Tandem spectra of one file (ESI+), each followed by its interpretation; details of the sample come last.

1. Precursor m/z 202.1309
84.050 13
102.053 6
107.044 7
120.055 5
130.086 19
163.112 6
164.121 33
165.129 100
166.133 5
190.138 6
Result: Not annotated. Retention 3.0 min.

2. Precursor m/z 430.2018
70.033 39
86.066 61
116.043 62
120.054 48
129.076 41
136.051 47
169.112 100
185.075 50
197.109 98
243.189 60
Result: No confident match or formula. Retention 2.9 min.

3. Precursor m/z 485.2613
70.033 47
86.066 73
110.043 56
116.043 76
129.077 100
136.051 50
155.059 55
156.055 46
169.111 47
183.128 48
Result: By mass alone: 156.055 C9H6N3+. Retention 2.7 min.

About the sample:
Species named by the depositors: Several mushrooms species
Acquired on: impact HD
Study design: Wild mushroom fruiting bodies collected at a regional mushroom festival were profiled by untargeted LC-MS/MS to catalogue their metabolites. Samples are many different species with no treatment groups; blanks and QC runs are included.
Extract: methanol
Setting: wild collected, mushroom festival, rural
Material: mushroom fruiting body tissue
Study: Mount Pisgah Mushrooms 2019 Samples
Keywords: Mushrooms, Mount Pisgah
